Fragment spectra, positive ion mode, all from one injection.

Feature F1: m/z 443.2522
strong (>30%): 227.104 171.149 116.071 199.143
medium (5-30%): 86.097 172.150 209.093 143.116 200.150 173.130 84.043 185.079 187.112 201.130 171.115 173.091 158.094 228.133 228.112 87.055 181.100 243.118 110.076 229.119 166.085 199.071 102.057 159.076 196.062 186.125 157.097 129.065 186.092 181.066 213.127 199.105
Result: C20H35N4O7+; most likely C20H34N4O7 as [M+H]+. No structure assigned. A better scan would help confirm this. Estimated probability 0.89. Elutes at 191 s.
Fragment ions: 86.097: C5H12N+ | 87.055: C3H7N2O+ | 102.057: C4H8NO2+ | 116.071: C5H10NO2+ | 129.065: C5H9N2O2+ | 157.097: C7H13N2O2+ | 159.076: C6H11N2O3+ | 171.115: C13H15+ | 171.149: C9H19N2O+ | 173.091: C7H13N2O3+ | 173.130: C8H17N2O2+ | 181.066: C13H9O+ | 181.100: C14H13+ | 185.079: C4H13N2O6+ | 186.092: C12H12NO+ | 186.125: C8H16N3O2+ | 187.112: C13H15O+ | 196.062: C9H10NO4+ | 199.071: C8H11N2O4+ | 199.105: C4H15N4O5+ | 199.143: C10H19N2O2+ | 201.130: C14H17O+ | 209.093: C10H13N2O3+ | 213.127: C15H17O+ | 227.104: C10H15N2O4+ | 228.112: C13H14N3O+ | 228.133: C10H18N3O3+ | 229.119: C10H17N2O4+
Chance of each structure for C20H34N4O7 [M+H]+: CC(C)C(N)C(=O)NC(C(=O)NC(CCC(=O)O)C(=O)N1CCCC1C(=O)O)C(C)C (in silico): 12% | CCC(C)C(NC(=O)C(C)(C)N)C(=O)NC(CCC(=O)O)C(=O)N1CCCC1C(=O)O (in silico): 3% | none of these: 85%

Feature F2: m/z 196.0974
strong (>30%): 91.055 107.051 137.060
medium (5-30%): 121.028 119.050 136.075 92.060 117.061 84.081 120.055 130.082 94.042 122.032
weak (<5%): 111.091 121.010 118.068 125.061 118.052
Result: [M+H]+ of C10H13NO3; probably Tyrosine methyl ester, COC(=O)C(N)Cc1ccc(O)cc1 or a near isomer. Class: Carboxylic acids and derivatives. Estimated probability 0.72. Elutes at 188 s.
Fragment ions: 84.081: C5H10N+ (C5H4O3 lost) | 91.055: C7H7+ (C3H7NO3 lost) | 107.051: C7H7O+ (C3H7NO2 lost) | 118.052: C4H8NO3+ (C6H6 lost) | 119.050: C8H7O+ (C2H7NO2 lost) | 121.028: C7H5O2+ (C3H9NO lost) | 125.061: C7H9O2+ (C3H5NO lost) | 136.075: C8H10NO+ (C2H4O2 lost) | 137.060: C8H9O2+ (C2H5NO lost)
Chance of each structure for C10H13NO3 [M+H]+: Tyrosine methyl ester, COC(=O)C(N)Cc1ccc(O)cc1: 29% | none of these: 71%

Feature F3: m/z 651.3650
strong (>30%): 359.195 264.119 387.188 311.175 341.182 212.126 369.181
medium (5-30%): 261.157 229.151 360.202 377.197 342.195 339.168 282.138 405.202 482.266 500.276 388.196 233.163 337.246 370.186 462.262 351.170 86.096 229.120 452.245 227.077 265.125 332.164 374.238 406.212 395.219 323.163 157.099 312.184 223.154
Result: C32H51N4O10+; most likely C32H50N4O10 as [M+H]+. No structure assigned. Class: Carboxylic acids and derivatives. Estimated probability 0.90. Elutes at 262 s.
Fragment ions: 86.096: C5H12N+ | 157.099: C12H13+ | 264.119: C9H18N3O6+ | 377.197: C21H29O6+ | 452.245: C20H38NO10+ (C12H13N3 lost) | 500.276: C27H38N3O6+ (C5H13NO4 lost)
Chance of each structure for C32H50N4O10 [M+H]+: CC(C)CC(NC(=O)C(Cc1ccccc1)NCC(=O)C(O)C(O)C(O)CO)C(=O)NC(CC(C)C)C(=O)N1CCCC1C(=O)O (in silico): 18% | none of these: 82%

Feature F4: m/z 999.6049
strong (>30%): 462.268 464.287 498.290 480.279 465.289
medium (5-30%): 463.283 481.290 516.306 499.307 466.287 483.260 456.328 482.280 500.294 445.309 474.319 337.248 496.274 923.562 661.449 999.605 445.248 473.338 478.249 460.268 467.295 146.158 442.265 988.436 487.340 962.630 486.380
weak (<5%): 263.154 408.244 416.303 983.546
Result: Best ion formula, uncertain: C52H91N2O12S2+. Estimated probability 0.56. Elutes at 255 s.
Fragment ions: 263.154: C18H19N2+ | 337.248: C19H33N2O3+ | 999.605: C52H91N2O12S2+ precursor

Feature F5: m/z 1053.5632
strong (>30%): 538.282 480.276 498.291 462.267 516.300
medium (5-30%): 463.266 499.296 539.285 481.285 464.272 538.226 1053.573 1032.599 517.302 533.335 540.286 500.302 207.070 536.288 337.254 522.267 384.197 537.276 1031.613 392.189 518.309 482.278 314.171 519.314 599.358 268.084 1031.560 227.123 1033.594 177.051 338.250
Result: Composition C52H90N2NaO14S2+; not identified further. Class: Steroids and steroid derivatives. Estimated probability 1.00. Elutes at 277 s.
Fragment ions: 207.070: C8H15O4S+ | 1053.573: C52H90N2NaO14S2+ precursor
Chance of each structure for C26H45NO7S [2M+Na]+: Taurocholic acid, CC(CCC(=O)NCCS(=O)(=O)O)C1CCC2C3C(O)CC4CC(O)CCC4(C)C3CC(O)C12C: 30% | taurohyocholic acid, CC(CCC(=O)NCCS(=O)(=O)O)C1CCC2C3C(O)C(O)C4CC(O)CCC4(C)C3CCC12C: 5% | none of these: 65%

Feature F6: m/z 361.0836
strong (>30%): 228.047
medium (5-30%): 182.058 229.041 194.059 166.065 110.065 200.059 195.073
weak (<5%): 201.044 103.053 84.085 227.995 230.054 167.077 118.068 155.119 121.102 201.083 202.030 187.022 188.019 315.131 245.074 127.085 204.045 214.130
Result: C17H17N2O5S+; most likely C17H16N2O5S as [M+H]+. No structure assigned. A better scan would help confirm this. Estimated probability 0.72. Elutes at 277 s.
Fragment ions: 103.053: C8H7+ | 166.065: C12H8N+ (C5H9NO5S lost) | 194.059: C13H8NO+ (C4H9NO4S lost)

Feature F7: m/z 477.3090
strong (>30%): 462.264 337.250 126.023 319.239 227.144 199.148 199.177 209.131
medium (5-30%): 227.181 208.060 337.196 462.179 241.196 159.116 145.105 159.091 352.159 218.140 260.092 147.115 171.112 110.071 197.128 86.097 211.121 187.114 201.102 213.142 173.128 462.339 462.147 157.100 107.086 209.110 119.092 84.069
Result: Best ion formula, uncertain: C23H42N4NaO5+. This ion alone may not settle the call. Estimated probability 0.53. Elutes at 262 s.
Fragment ions: 86.097: C5H12N+ | 107.086: C8H11+ | 110.071: C5H8N3+ | 173.128: C8H17N2O2+ | 209.110: C14H13N2+ | 218.140: C10H20NO4+ | 227.144: C16H19O+ | 227.181: C17H23+ | 241.196: C18H25+ | 337.196: C17H30NaO5+ (C6H12N4 lost)

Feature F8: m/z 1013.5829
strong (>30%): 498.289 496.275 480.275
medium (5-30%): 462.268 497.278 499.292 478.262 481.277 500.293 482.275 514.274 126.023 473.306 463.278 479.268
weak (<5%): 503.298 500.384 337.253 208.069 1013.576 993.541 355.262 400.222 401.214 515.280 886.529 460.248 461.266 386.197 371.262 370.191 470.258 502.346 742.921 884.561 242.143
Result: Best ion formula, uncertain: C52H89N2O13S2+. This ion alone may not settle the call. Estimated probability 0.69. Elutes at 252 s.
Fragment ions: 126.023: C2H8NO3S+ | 1013.576: C52H89N2O13S2+ precursor

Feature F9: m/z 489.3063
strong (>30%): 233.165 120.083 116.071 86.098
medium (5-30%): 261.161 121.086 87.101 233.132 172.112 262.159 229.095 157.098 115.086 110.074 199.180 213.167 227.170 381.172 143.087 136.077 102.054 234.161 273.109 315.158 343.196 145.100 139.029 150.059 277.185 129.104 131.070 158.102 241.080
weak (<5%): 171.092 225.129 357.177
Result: C26H41N4O5+; most likely C26H40N4O5 as [M+H]+. No structure assigned. Class: Polypeptides. A better scan would help confirm this. Estimated probability 0.93. Elutes at 276 s.
Fragment ions: 86.098: C5H12N+ | 102.054: C4H8NO2+ | 115.086: C5H11N2O+ | 116.071: C5H10NO2+ | 120.083: C8H10N+ | 131.070: C6H11O3+ | 136.077: C8H10NO+ | 143.087: C11H11+ | 145.100: C11H13+ | 157.098: C7H13N2O2+ | 171.092: C11H11N2+ | 172.112: C12H14N+ | 199.180: C11H23N2O+ | 225.129: C16H17O+ | 233.132: C18H17+ | 233.165: C14H21N2O+ | 234.161: C13H20N3O+ | 241.080: C10H13N2O5+ | 262.159: C19H20N+ | 273.109: C16H17O4+ | 277.185: C11H25N4O4+ | 315.158: C19H23O4+ (C7H18N4O lost) | 343.196: C15H27N4O5+ (C11H14 lost) | 357.177: C20H25N2O4+ (C6H16N2O lost)

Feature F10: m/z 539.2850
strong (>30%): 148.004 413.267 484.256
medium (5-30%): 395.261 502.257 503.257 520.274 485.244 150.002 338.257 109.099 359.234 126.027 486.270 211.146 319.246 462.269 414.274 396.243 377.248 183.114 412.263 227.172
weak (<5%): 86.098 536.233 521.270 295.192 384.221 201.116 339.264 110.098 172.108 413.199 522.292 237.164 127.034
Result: [M+Na]+ of C26H45NO7S; a weak lead is Taurocholic acid, CC(CCC(=O)NCCS(=O)(=O)O)C1CCC2C3C(O)CC4CC(O)CCC4(C)C3CC(O)C12C or something close to it. What was isolated is the M+1 isotope of that ion. Estimated probability 0.67. Elutes at 273 s.

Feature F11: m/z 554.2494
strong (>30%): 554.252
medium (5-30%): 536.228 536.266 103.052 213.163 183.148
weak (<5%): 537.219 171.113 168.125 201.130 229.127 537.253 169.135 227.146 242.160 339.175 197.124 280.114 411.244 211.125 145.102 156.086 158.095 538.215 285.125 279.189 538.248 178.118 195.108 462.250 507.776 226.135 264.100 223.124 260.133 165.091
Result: Best ion formula, uncertain: C29H41KNO7+. This ion alone may not settle the call. Elutes at 272 s.

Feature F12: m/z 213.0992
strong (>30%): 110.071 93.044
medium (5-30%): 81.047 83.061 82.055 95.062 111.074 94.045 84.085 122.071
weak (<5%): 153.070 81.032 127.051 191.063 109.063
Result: [M+H]+ of C8H12N4O3; a weak lead is Histidylglycine, NC(Cc1c[nH]cn1)C(=O)NCC(=O)O or something close to it. Class: Carboxylic acids and derivatives. Estimated probability 0.66. Elutes at 188 s.
Fragment ions: 83.061: C4H7N2+ (C4H6N2O3 lost) | 93.044: C5H5N2+ (C3H8N2O3 lost) | 110.071: C5H8N3+ (C3H5NO3 lost) | 122.071: C6H8N3+ (C2H5NO3 lost) | 127.051: C5H7N2O2+ (C3H6N2O lost)
Chance of each structure for C8H12N4O3 [M+H]+: Histidylglycine, NC(Cc1c[nH]cn1)C(=O)NCC(=O)O: 66% | none of these: 34%

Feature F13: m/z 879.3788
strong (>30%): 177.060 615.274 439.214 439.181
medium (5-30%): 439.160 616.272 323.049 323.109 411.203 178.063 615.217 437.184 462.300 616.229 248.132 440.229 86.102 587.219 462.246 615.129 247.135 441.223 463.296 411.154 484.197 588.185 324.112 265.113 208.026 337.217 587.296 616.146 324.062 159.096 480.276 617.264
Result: Best ion formula, uncertain: C48H55N4O12+. A better scan would help confirm this. Estimated probability 0.72. Elutes at 279 s.
Fragment ions: 265.113: C8H17N4O6+ | 324.062: C16H10N3O5+ | 337.217: C23H29O2+ | 615.129: C31H23N2O12+ | 616.146: C32H26NO12+

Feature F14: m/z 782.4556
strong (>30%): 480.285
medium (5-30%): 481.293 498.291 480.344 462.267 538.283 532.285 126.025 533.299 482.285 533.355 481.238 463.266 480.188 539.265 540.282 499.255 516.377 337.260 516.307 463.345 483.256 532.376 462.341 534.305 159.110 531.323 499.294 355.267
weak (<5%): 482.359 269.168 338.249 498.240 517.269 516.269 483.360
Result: Best ion formula, uncertain: C41H68NO11S+. A better scan would help confirm this. Estimated probability 0.53. Elutes at 241 s.
Fragment ions: 463.266: C26H39O7+ | 480.285: C22H42NO10+ | 480.344: C31H46NO3+ | 481.238: C25H37O9+ | 482.359: C31H48NO3+ | 483.256: C25H39O9+ | 483.360: C32H51OS+ | 498.240: C21H40NO10S+ | 516.269: C25H42NO8S+ | 516.377: C28H54NO5S+ | 531.323: C24H51O10S+ | 533.355: C28H53O7S+ | 538.283: C28H44NO7S+ | 539.265: C28H43O8S+
Chance of each structure for C41H67NO11S [M+H]+: CC(CCC(=O)NCCS(=O)(=O)O)C1CCC2C3C(OC4OC5OC6(C)CCC7C(C)CCC(C4C)C57OO6)CC4CC(O)CCC4(C)C3CC(O)C12C: 7% | CC(CCC(=O)NCCS(=O)(=O)O)C1CCC2C3C(O)CC4CC(OC5OC6OC7(C)CCC8C(C)CCC(C5C)C68OO7)CCC4(C)C3CC(O)C12C: 7% | CC(CCC(=O)NCCS(=O)(=O)O)C1CCC2C3C(O)C(O)C4CC(OC5OC6OC7(C)CCC8C(C)CCC(C5C)C68OO7)CCC4(C)C3CCC12C: 6% | none of these: 80%

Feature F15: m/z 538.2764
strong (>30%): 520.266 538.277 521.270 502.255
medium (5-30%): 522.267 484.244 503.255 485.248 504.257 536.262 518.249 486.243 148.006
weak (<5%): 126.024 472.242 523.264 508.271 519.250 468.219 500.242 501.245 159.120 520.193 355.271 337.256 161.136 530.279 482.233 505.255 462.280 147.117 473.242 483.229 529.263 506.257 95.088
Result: Best ion formula, uncertain: C26H45NNaO7S+. A better scan would help confirm this. Estimated probability 0.70. Elutes at 229 s.
Fragment ions: 126.024: C2H8NO3S+ | 148.006: C4H6NO3S+ | 472.242: C23H38NO7S+ (C3H7Na lost) | 508.271: C25H43NNaO6S+ (CH2O lost) | 520.266: C26H43NNaO6S+ (H2O lost) | 538.277: C26H45NNaO7S+ precursor

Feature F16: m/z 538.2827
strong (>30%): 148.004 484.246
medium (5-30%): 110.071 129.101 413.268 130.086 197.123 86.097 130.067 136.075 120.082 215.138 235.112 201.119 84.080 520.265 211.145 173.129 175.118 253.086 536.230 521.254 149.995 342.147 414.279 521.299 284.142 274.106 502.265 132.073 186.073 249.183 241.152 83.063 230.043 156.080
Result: Composition C26H45NNaO7S+; not identified further. Class: Steroids and steroid derivatives. A better scan would help confirm this. Estimated probability 0.93. Elutes at 282 s.
Fragment ions: 84.080: C5H10N+ | 86.097: C5H12N+ | 120.082: C8H10N+ | 130.086: C6H12NO2+ | 136.075: C8H10NO+ | 186.073: C6H13NNaO4+ | 520.265: C26H43NNaO6S+ (H2O lost) | 521.254: C26H42NaO7S+ (NH3 lost)

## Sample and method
Sample origin: Mus musculus
Acquired on: maXis
Preparation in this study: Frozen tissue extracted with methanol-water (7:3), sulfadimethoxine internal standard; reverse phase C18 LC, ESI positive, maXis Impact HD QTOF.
Material: jejunum
Method: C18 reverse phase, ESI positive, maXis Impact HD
Extract: methanol-water (7:3)
Health: healthy
Background: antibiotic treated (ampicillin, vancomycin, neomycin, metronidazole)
Treatment: gavage of Tyrosocholic acid
Project: Antibiotic Mice All Tissue
Tags: Antibiotics, Bile Acids, Mice tissue
Repository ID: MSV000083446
